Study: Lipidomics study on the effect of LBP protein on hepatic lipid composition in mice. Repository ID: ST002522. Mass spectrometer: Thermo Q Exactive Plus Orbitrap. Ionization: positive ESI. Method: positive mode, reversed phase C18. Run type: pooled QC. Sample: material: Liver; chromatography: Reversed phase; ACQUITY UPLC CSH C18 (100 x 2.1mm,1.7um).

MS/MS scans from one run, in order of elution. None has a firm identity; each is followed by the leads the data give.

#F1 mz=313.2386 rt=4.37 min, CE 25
{"mz": [271.2269, 295.2284, 277.2169, 95.0864, 81.0706, 109.1019, 97.1020, 83.0866, 123.1179, 85.1022, 248.9013, 90.9774, 135.1177, 217.1963, 127.1124, 111.1182, 137.1333, 179.1434, 299.2601, 225.2227, 149.1336, 141.1281, 249.2217, 133.1022, 245.2265, 231.2119, 121.1016, 165.1279], "intensity": [1.00, 0.98, 0.78, 0.76, 0.69, 0.61, 0.53, 0.46, 0.40, 0.39, 0.35, 0.35, 0.28, 0.26, 0.24, 0.23, 0.23, 0.23, 0.23, 0.22, 0.22, 0.22, 0.21, 0.21, 0.20, 0.20, 0.20, 0.19], "assignment": ["", "C18H31O3+ (loss of H2O)", "", "C7H11+", "C6H9+", "C8H13+", "C7H13+", "C6H11+", "C9H15+ (loss of C9H18O4)", "C6H13+", "", "", "C10H15+ (loss of C8H18O4)", "C16H25+ (loss of C2H8O4)", "C8H15O+ (loss of C10H18O3)", "C8H15+", "C10H17+ (loss of C8H16O4)", "", "", "C15H29O+ (loss of C3H4O3)", "C11H17+ (loss of C7H16O4)", "C9H17O+ (loss of C9H16O3)", "", "C10H13+ (loss of C8H20O4)", "", "C17H27+ (loss of CH6O4)", "C9H13+ (loss of C9H20O4)", "C11H17O+ (loss of C7H16O3)"]}
What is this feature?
The ion is C18H33O4+. Confidence 1.00. The spectrum may be mixed.

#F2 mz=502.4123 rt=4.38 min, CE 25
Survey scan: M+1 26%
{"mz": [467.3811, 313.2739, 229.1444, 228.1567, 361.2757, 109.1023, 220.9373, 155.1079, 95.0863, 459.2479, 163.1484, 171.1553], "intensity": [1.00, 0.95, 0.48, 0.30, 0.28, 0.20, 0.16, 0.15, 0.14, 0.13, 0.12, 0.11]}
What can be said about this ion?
The ion is C28H56NO6+. This scan alone may not settle the call.

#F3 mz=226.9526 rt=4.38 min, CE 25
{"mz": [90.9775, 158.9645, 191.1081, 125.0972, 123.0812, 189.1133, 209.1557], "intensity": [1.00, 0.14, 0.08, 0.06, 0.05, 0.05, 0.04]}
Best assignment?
Reads as salt cluster ion (C3HO4F3Na3+). Confidence 0.97. The spectrum may be mixed.

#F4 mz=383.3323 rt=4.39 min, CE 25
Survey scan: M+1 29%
{"mz": [383.3320, 81.0707, 365.3203, 247.2429, 95.0862, 109.1019, 157.1020, 107.0498], "intensity": [1.00, 0.03, 0.01, 0.01, 0.01, 0.01, 0.01, 0.01], "assignment": ["precursor", "C6H9+", "", "", "C7H11+", "C8H13+", "C12H13+", "C7H7O+"]}
Identity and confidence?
[M+H]+ of C27H42O; best candidate, uncertain: 3,5-cholestadien-7-one, CC(C)CCCC(C)C1CCC2C3C(=O)C=C4C=CCCC4(C)C3CCC12C. Likely class: Steroids and steroid derivatives. Confidence 0.51.
Candidates, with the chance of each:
  51% 3,5-cholestadien-7-one, CC(C)CCCC(C)C1CCC2C3C(=O)C=C4C=CCCC4(C)C3CCC12C as [M+H]+
  13% CC(C)CCCC(C)C1CCC2C3=CC=C4CC(=O)CCC4(C)C3CCC21C as [M+H]+
  4% 7-Oxocholesterol, CC(C)CCCC(C)C1CCC2C3C(=O)C=C4CC(O)CCC4(C)C3CCC12C as [M+H-H2O]+
  4% CC(C)CCCC(C)C1CCC2C3C(C=O)=C4C=CCCC4(C)C3CCC12C as [M+H]+
  28% other

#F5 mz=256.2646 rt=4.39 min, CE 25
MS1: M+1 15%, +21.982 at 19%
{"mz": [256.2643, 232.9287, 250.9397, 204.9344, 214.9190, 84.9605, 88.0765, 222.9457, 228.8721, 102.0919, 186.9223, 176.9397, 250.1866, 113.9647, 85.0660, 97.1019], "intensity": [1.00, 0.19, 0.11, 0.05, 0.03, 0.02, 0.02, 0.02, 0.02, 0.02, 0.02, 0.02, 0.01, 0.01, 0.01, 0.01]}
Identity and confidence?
Likely inorganic or metal-containing ion. Confidence 0.80.

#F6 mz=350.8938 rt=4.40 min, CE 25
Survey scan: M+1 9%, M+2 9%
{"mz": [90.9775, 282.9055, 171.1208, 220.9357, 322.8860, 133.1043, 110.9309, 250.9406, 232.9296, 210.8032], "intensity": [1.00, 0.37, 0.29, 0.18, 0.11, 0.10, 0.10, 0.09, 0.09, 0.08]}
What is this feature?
Likely inorganic or metal-containing ion. Confidence 0.80.

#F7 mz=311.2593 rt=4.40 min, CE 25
{"mz": [275.2014, 293.2119, 95.0865, 164.9213, 81.0708, 109.1021, 279.2332, 121.1026, 226.9641, 247.2072, 93.0709, 135.1177, 107.0861, 141.1281, 311.2595, 123.1178, 131.0859, 265.2172, 183.1391, 161.1334, 83.0867, 123.0814, 119.0862, 137.1340, 147.1173, 257.1927, 169.1243, 139.0761], "intensity": [1.00, 0.97, 0.57, 0.46, 0.43, 0.42, 0.41, 0.31, 0.31, 0.26, 0.26, 0.26, 0.24, 0.23, 0.21, 0.21, 0.20, 0.19, 0.19, 0.18, 0.17, 0.17, 0.16, 0.15, 0.15, 0.15, 0.15, 0.15], "assignment": ["", "", "C7H11+", "", "C6H9+", "C8H13+", "C18H31O2+ (loss of CH4O)", "C9H13+ (loss of C10H22O3)", "", "C17H27O+ (loss of C2H8O2)", "C7H9+", "C10H15+ (loss of C9H20O3)", "C8H11+", "C9H17O+ (loss of C10H18O2)", "precursor", "C9H15+ (loss of C10H20O3)", "C10H11+ (loss of C9H24O3)", "C17H29O2+ (loss of C2H6O)", "C11H19O2+ (loss of C8H16O)", "C12H17+ (loss of C7H18O3)", "C6H11+", "C8H11O+ (loss of C11H24O2)", "C9H11+ (loss of C10H24O3)", "C10H17+ (loss of C9H18O3)", "C11H15+ (loss of C8H20O3)", "", "C10H17O2+ (loss of C9H18O)", "C8H11O2+ (loss of C11H24O)"]}
Identity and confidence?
Tentative composition C19H35O3+. The call may need more than this one scan. Confidence 0.77. The spectrum may be mixed.

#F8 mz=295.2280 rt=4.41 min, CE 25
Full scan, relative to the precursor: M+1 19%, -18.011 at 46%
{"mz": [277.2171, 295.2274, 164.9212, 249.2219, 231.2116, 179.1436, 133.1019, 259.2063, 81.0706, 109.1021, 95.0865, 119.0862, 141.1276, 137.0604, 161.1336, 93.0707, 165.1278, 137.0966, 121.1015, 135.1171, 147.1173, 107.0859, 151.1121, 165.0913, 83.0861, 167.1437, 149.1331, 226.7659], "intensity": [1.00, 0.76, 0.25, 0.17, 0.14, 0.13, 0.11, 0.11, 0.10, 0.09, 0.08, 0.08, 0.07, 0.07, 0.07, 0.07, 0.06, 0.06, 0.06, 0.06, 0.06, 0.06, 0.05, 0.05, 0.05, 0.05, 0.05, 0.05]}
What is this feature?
The ion is C18H31O3+.

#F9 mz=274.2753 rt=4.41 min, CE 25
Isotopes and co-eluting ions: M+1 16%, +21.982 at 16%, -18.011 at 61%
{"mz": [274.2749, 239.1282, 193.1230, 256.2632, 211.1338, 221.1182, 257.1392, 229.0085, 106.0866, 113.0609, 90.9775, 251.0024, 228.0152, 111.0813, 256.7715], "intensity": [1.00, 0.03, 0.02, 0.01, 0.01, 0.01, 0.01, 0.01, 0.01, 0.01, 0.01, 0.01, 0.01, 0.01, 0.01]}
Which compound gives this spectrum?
Tentative composition C16H36NO2+.

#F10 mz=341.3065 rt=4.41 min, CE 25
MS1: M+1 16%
{"mz": [299.2588, 341.3097, 97.1021, 81.0709, 95.0865, 109.1022, 83.0863, 263.2377, 245.2270, 90.9774, 281.2471, 267.1978, 305.2490, 121.1019, 111.1179, 123.1174, 141.1278, 253.2531, 107.0865, 163.1497, 111.0817, 135.1176, 235.2428, 85.1021, 137.1337, 155.1427, 113.0961, 165.1277], "intensity": [1.00, 0.91, 0.43, 0.43, 0.38, 0.33, 0.30, 0.30, 0.28, 0.26, 0.25, 0.24, 0.23, 0.23, 0.21, 0.20, 0.20, 0.20, 0.19, 0.18, 0.17, 0.15, 0.14, 0.12, 0.12, 0.12, 0.11, 0.11], "assignment": ["", "precursor", "C7H13+", "C6H9+", "C7H11+", "C8H13+", "C6H11+", "", "", "", "", "", "", "C9H13+", "C8H15+", "C9H15+", "C9H17O+", "", "C8H11+", "C12H19+ (loss of C9H22O3)", "C7H11O+", "C10H15+", "", "C6H13+", "C10H17+", "", "C7H13O+", ""]}
Best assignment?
C21H41O3+; most likely C21H40O3 as [M+H]+. No structure assigned. Confidence 0.82.

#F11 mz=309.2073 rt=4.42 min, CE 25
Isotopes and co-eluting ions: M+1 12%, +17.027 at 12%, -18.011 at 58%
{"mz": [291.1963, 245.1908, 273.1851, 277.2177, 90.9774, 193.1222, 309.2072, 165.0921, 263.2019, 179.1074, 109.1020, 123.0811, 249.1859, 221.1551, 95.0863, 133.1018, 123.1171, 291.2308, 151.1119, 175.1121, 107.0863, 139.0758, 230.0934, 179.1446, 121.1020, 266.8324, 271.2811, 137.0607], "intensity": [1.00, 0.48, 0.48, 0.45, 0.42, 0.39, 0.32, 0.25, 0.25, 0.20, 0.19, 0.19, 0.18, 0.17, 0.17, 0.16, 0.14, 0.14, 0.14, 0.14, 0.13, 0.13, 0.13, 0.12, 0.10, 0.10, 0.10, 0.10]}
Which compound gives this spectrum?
The ion is C18H29O4+.

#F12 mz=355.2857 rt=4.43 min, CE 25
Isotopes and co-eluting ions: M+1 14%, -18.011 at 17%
{"mz": [355.2880, 95.0866, 285.0096, 109.1020, 81.0708, 308.9021, 97.1022, 83.0864, 91.0583, 245.2275, 299.2601, 263.2388, 111.1175, 123.1178, 135.1176, 149.1337, 141.1284, 310.2823, 337.2753, 161.1331, 155.1445, 121.1021, 163.1485, 137.1329, 253.2515, 150.9670, 125.1332, 151.1489], "intensity": [1.00, 0.43, 0.36, 0.35, 0.32, 0.32, 0.25, 0.21, 0.20, 0.19, 0.19, 0.18, 0.17, 0.12, 0.10, 0.09, 0.09, 0.09, 0.08, 0.08, 0.08, 0.08, 0.07, 0.07, 0.07, 0.07, 0.06, 0.06], "assignment": ["precursor", "C7H11+", "", "C8H13+", "C6H9+", "", "C7H13+", "C6H11+", "", "C18H29+ (loss of C3H10O4)", "C18H35O3+ (loss of C3H4O)", "C18H31O+ (loss of C3H8O3)", "C8H15+", "C9H15+", "C10H15+", "C11H17+", "C9H17O+", "", "C21H37O3+ (loss of H2O)", "C12H17+ (loss of C9H22O4)", "C10H19O+", "C9H13+", "C12H19+ (loss of C9H20O4)", "C10H17+", "", "", "C9H17+", "C11H19+"]}
What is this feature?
The ion is C21H39O4+. Confidence 0.99.

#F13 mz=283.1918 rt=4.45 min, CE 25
{"mz": [248.2463, 266.2573, 95.0862, 83.0864, 247.1711, 81.0708, 109.1020, 265.1809, 97.1020, 135.1174, 265.2176, 89.0606, 121.1020, 149.1336, 107.0866, 111.0815, 111.1178, 97.0657, 98.1055, 136.1209, 125.0970, 114.0925, 164.1528, 133.0867, 85.1021, 123.1180, 112.1207, 150.1368], "intensity": [1.00, 0.89, 0.55, 0.48, 0.47, 0.45, 0.41, 0.41, 0.38, 0.36, 0.34, 0.31, 0.29, 0.29, 0.27, 0.26, 0.24, 0.24, 0.21, 0.21, 0.20, 0.19, 0.18, 0.18, 0.17, 0.17, 0.17, 0.17], "assignment": ["", "", "C7H11+ (loss of C9H16O4)", "C6H11+", "C16H23O2+ (loss of 2 H2O)", "C6H9+", "C8H13+ (loss of C8H14O4)", "C16H25O3+ (loss of H2O)", "C7H13+ (loss of C9H14O4)", "C10H15+ (loss of C6H12O4)", "", "", "C9H13+ (loss of C7H14O4)", "C11H17+ (loss of C5H10O4)", "C8H11+ (loss of C8H16O4)", "C7H11O+ (loss of C9H16O3)", "C8H15+ (loss of C8H12O4)", "C6H9O+ (loss of C10H18O3)", "", "", "C8H13O+ (loss of C8H14O3)", "", "", "", "C6H13+ (loss of C10H14O4)", "C9H15+ (loss of C7H12O4)", "", ""]}
What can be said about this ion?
Tentative composition C16H27O4+. Confidence 0.69. The spectrum may be mixed.

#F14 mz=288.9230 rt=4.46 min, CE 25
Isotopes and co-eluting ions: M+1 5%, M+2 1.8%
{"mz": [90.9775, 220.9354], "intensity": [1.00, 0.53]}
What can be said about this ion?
Likely inorganic or metal-containing ion. This scan alone may not settle the call. Confidence 0.78.

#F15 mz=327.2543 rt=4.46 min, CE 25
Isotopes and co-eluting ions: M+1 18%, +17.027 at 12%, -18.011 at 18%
{"mz": [327.2541, 286.3022, 95.0863, 271.2274, 81.0709, 98.9851, 109.1021, 217.1956, 97.1018, 123.1173, 295.2274, 235.2061, 111.1175, 83.0861, 121.1016, 225.2218, 127.1123, 135.1173, 133.1018, 137.1328, 207.2112, 129.0550, 277.2160, 113.0969, 161.1327, 141.1275, 291.1964, 253.2170], "intensity": [1.00, 0.36, 0.31, 0.28, 0.26, 0.22, 0.21, 0.18, 0.17, 0.16, 0.15, 0.14, 0.13, 0.12, 0.11, 0.10, 0.10, 0.09, 0.09, 0.09, 0.08, 0.08, 0.08, 0.08, 0.07, 0.07, 0.07, 0.07], "assignment": ["precursor", "", "C7H11+", "", "C6H9+", "", "C8H13+", "", "C7H13+", "C9H15+", "", "", "C8H15+", "C6H11+", "C9H13+", "", "C8H15O+", "C10H15+ (loss of C9H20O4)", "C10H13+ (loss of C9H22O4)", "C10H17+ (loss of C9H18O4)", "", "C6H9O3+ (loss of C13H26O)", "", "C7H13O+", "", "C9H17O+ (loss of C10H18O3)", "", ""]}
Annotation?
The ion is C19H35O4+. This scan alone may not settle the call. Confidence 0.95.
